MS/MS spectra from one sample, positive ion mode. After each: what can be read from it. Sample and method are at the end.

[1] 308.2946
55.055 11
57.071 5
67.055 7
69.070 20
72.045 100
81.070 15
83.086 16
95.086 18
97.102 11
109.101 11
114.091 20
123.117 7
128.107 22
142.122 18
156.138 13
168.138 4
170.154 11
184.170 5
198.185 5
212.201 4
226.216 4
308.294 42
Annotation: Fragments: 128.107 C7H14NO+, 72.045 C3H6NO+. Tentatively the lipid FA 18:2 amide of dimethylamine (C20H37NO, [M+H]+). (p = 0.50). Eluted at 56.0 min.

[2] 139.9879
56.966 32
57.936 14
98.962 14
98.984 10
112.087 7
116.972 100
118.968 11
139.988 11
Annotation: Reads as inorganic or metal-containing ion. A better scan would help confirm this. (p = 0.78). Eluted at 56.0 min.

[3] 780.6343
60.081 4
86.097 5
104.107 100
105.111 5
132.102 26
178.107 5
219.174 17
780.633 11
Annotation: Main product ions: 219.174 C15H23O+, 132.102 C6H14NO2+, 104.107 C5H14NO+. Ion formula probably C46H86NO8+. Eluted at 56.0 min.

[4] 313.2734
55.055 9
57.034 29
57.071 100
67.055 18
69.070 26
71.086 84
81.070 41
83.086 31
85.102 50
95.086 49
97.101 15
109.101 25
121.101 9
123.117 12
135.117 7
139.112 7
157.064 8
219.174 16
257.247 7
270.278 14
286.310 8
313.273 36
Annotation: Probably MG 16:0, C19H38O4, as [M+H-H2O]+. (p = 0.90). Eluted at 56.0 min.

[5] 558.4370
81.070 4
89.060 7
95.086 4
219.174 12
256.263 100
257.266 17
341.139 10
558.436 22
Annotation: Formula candidates: C31H60NO7+ (score 0.59, explains 75%). Under C31H60NO7+: main product ions: 256.263 C16H34NO+, 219.174 C15H23O+, 95.086 C7H11+, 81.070 C6H9+. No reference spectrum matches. Eluted at 56.0 min.

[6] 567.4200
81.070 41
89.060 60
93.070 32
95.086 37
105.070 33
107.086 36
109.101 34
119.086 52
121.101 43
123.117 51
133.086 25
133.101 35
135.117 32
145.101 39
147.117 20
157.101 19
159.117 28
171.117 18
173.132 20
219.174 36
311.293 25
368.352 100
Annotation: Main product ions: 123.117 C9H15+, 121.101 C9H13+, 119.086 C9H11+, 81.070 C6H9+. Ion C40H55O2+, likely [M+H]+ of C40H54O2; structure open. Class: Prenol lipids. (p = 0.84). Eluted at 56.0 min.

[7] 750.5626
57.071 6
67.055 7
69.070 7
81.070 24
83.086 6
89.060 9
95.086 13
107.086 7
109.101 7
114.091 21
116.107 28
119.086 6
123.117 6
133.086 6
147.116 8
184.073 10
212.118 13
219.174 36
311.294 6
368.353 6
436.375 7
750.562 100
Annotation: Small ions: 116.107 C6H14NO+, 114.091 C6H12NO+, 95.086 C7H11+, 89.060 C4H9O2+, 81.070 C6H9+. No formula scored well. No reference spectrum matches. Eluted at 56.1 min.

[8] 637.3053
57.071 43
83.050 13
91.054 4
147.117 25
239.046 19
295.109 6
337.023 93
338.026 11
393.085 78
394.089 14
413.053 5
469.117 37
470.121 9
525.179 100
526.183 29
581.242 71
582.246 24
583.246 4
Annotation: Main product ions: 525.179 C25H35O8P2+, 393.085 C15H23O8P2+. Ion formula probably C33H51O8P2+. (p = 0.58). Eluted at 56.1 min.
Chance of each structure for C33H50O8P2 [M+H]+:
0.34 CC(C)(C)c1ccc(OP2(=O)OCC3(CO2)COP(=O)(Oc2ccc(C(C)(C)C)cc2C(C)(C)C)OC3)c(C(C)(C)C)c1
0.66 none of these

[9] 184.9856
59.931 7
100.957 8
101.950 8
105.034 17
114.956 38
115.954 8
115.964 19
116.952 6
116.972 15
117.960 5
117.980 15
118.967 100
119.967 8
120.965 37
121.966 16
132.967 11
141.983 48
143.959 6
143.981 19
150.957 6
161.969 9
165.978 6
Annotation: Reads as inorganic or metal-containing ion. (p = 0.80). Eluted at 56.1 min.

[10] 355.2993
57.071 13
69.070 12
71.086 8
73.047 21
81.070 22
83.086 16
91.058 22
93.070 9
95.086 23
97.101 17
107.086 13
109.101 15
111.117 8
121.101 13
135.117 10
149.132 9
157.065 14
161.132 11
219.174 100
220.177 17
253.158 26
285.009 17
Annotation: Fragments: 219.174 C15H23O+, 97.101 C7H13+, 95.086 C7H11+, 81.070 C6H9+. Ion C25H39O+, likely [M+H]+ of C25H38O; structure open. (p = 0.77). Eluted at 56.1 min.

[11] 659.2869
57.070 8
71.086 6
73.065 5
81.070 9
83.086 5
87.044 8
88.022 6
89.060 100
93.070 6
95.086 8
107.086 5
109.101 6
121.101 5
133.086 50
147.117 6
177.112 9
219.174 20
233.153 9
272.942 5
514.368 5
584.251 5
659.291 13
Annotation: Small ions: 133.086 C6H13O3+, 89.060 C4H9O2+, 87.044 C4H7O2+, 81.070 C6H9+, 57.070 C4H9+. No formula scored well. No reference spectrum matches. Eluted at 56.1 min.

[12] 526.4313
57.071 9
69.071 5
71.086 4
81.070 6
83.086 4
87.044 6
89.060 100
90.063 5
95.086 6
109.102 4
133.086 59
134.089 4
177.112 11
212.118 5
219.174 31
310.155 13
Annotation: Fragments: 219.174 C15H23O+, 95.086 C7H11+, 81.070 C6H9+, 57.071 C4H9+. Ion formula probably C27H60NO8+. (p = 0.69). Eluted at 56.2 min.
Chance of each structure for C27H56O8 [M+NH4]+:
0.44 CCCCCCCCCCCCCOCCOCCOCCOCCOCCOCCOCCO
0.03 CC(C)CCCCCCCCCCOCCOCCOCCOCCOCCOCCOCCO
0.53 none of these

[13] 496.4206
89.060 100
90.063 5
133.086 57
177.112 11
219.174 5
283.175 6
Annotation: Assigned ions: 283.175 C12H27O7+, 219.174 C15H23O+. Ion C26H58NO7+, likely [M+NH4]+ of C26H54O7; structure open. Class: Organooxygen compounds. (p = 0.90). Eluted at 56.2 min.
Chance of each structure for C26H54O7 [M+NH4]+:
0.30 3,6,9,12,15,18-Hexaoxadotriacontan-1-ol, CCCCCCCCCCCCCCOCCOCCOCCOCCOCCOCCO
0.07 CCCCCCCCCCCCC(C)OCCOCCOCCOCCOCCOCCO (in silico)
0.63 none of these

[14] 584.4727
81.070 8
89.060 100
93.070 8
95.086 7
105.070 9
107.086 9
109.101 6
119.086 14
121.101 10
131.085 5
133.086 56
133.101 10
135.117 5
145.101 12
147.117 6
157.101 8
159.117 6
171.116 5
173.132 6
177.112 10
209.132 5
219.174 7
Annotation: Ion C30H66NO9+, likely [M+NH4]+ of C30H62O9; structure open. A better scan would help confirm this. (p = 0.70). Eluted at 56.2 min.
Chance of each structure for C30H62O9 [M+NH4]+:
0.24 CCCCCCCCCCCCCCOCCOCCOCCOCCOCCOCCOCCOCCO
0.03 CCCCCCCOCCOCCOCCOCCOCCOCCOCCOCCOCCCCCCC
0.73 none of these

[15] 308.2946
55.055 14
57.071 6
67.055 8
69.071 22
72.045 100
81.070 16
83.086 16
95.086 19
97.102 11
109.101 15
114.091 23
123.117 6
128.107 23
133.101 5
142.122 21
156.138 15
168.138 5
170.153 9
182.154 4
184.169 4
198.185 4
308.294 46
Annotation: Main product ions: 114.091 C6H12NO+, 72.045 C3H6NO+. Tentatively the lipid FA 18:2 amide of dimethylamine (C20H37NO, [M+H]+). (p = 0.50). Eluted at 56.2 min.

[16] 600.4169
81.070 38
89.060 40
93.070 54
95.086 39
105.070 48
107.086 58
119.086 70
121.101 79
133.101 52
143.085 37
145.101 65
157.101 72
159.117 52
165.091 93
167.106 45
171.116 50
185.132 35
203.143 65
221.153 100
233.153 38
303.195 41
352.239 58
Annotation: Small ions: 157.101 C12H13+, 145.101 C11H13+, 121.101 C9H13+, 119.086 C9H11+, 107.086 C8H11+. No formula scored well. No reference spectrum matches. Eluted at 56.2 min.

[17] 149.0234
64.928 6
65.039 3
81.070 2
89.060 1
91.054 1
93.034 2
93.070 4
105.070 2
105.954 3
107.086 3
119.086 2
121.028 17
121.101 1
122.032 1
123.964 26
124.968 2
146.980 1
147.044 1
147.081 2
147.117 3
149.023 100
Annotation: Neutral losses: CO to 121.028. Peaks explained: 121.028 C7H5O2+, 65.039 C5H5+. Ion formula probably C8H5O3+. Eluted at 56.2 min.

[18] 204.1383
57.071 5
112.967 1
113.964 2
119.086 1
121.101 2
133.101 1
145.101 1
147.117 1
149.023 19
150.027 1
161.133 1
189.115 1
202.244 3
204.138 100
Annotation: Assigned ions: 121.101 C9H13+, 57.071 C4H9+. Ion formula probably C13H18NO+. Eluted at 56.2 min.

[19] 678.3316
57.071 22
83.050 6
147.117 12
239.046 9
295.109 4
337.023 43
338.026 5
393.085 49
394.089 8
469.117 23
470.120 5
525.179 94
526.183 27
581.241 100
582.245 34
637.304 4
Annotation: Small ions: 147.117 C11H15+, 83.050 C5H7O+. No formula scored well. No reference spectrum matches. Eluted at 56.2 min.

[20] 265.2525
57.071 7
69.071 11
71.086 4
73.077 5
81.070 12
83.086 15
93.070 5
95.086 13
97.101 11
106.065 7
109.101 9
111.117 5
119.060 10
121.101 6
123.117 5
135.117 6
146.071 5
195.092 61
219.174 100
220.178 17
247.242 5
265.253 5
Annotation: Fragment formulas: 95.086 C7H11+, 83.086 C6H11+, 81.070 C6H9+. Composition C18H33O+; not identified further. Much of the strong signal is not assigned to this ion. Eluted at 56.2 min.

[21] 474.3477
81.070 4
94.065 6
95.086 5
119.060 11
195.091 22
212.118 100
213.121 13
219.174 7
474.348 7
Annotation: Small ions: 119.060 C7H7N2+, 94.065 C6H8N+. Formula candidates: C31H44N3O+ (score 0.28, explains 83%). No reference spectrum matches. Eluted at 56.2 min.

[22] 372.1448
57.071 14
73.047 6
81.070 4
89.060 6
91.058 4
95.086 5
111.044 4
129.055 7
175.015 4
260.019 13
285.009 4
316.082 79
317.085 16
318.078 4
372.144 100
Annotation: Neutral losses: C4H8 to 316.082. Small ions: 129.055 C6H9O3+, 95.086 C7H11+, 89.060 C4H9O2+. Formula candidates: C20H22NO6+ (score 0.31, explains 65%). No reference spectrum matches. Eluted at 56.2 min.

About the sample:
Source: Nelumbo nucifera
Instrument: Q Exactive
Study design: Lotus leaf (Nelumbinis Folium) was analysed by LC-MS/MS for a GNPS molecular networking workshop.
Material: leaf
Method: Q Exactive
Study: Workshop molecular network
MassIVE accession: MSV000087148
